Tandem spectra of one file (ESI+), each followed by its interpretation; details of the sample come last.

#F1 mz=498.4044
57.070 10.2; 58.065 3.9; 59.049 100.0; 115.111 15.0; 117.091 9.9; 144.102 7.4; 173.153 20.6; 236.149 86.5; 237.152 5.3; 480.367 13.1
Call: By mass alone: 173.153 C10H21O2+, 144.102 C7H14NO2+, 117.091 C6H13O2+, 115.111 C7H15O+, 59.049 C3H7O+, 57.070 C4H9+. It comes off at 396 s.

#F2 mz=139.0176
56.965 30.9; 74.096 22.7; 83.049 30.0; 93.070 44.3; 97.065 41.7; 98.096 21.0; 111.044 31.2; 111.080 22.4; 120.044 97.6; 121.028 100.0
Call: Probably not a sample metabolite as such: calcium adduct ion, CaC4H7N2O+. A better scan would help confirm this. It comes off at 395 s.

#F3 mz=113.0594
67.054 3.0 "C5H7+"; 68.049 2.4; 69.033 70.1 "C4H5O+"; 69.070 3.6 "C5H9+"; 70.029 3.7; 70.065 6.2; 79.054 4.9; 95.049 2.3; 96.080 8.1; 113.059 100.0 "precursor"
Call: [M+H-H2O]+ of C6H10O3; best candidate, uncertain: (Hydroxyethyl)methacrylate, C=C(C)C(=O)OCCO. It comes off at 394 s.
Ranked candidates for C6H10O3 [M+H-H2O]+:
- (Hydroxyethyl)methacrylate, C=C(C)C(=O)OCCO (0.67)
- none of these (0.33)

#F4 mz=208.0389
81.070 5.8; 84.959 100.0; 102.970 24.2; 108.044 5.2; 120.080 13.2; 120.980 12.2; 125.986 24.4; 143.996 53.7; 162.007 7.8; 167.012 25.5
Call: Probably not a sample metabolite as such: calcium adduct ion, CaC7H10N3O2+. A better scan would help confirm this. It comes off at 394 s.

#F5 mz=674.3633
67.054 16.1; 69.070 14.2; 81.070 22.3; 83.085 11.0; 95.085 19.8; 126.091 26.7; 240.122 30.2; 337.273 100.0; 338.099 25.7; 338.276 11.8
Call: By mass alone: 126.091 C7H12NO+, 95.085 C7H11+, 83.085 C6H11+, 81.070 C6H9+, 69.070 C5H9+, 67.054 C5H7+. It comes off at 393 s.

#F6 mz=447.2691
105.070 12.0 "C8H9+"; 119.085 7.7 "C9H11+"; 161.132 36.6 "C12H17+"; 168.101 18.6; 212.091 8.9; 345.239 19.3 "C20H34NaO3+"; 392.065 19.1; 403.281 15.4 "C23H40NaO4+"; 428.279 8.6; 447.269 100.0 "precursor"
Call: Ion formula probably C24H40NaO6+. A better scan would help confirm this. It comes off at 389 s.

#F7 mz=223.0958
111.044 42.2 "C6H7O2+"; 113.963 52.1; 135.080 30.4 "C9H11O+"; 141.958 45.4; 159.969 66.0; 181.085 92.8 "C10H13O3+"; 182.985 42.9; 200.972 27.5; 205.085 40.7 "C12H13O3+"; 223.096 100.0 "precursor"
Call: C12H15O4+; most likely C12H14O4 as [M+H]+. No structure assigned. A better scan would help confirm this. It comes off at 395 s.

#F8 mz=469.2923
81.070 3.3 "C6H9+"; 95.085 3.8 "C7H11+"; 97.065 6.9 "C6H9O+"; 411.288 4.3 "C27H39O3+"; 423.162 5.6; 427.285 6.2 "C27H39O4+"; 428.287 3.2; 429.298 16.4 "C27H41O4+"; 451.280 6.0 "C27H40NaO4+"; 469.292 100.0 "precursor"
Call: Ion formula probably C27H42NaO5+. Another ion of the same compound would help confirm this. It comes off at 397 s.

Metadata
Organism or sample type: Alternaria
Mass spectrometer: Q Exactive
Method: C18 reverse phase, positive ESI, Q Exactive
Material: fungal culture extract
Time: 3 weeks
Extract: ethyl acetate
Title: Chemical and Genetic Fungal Diversity
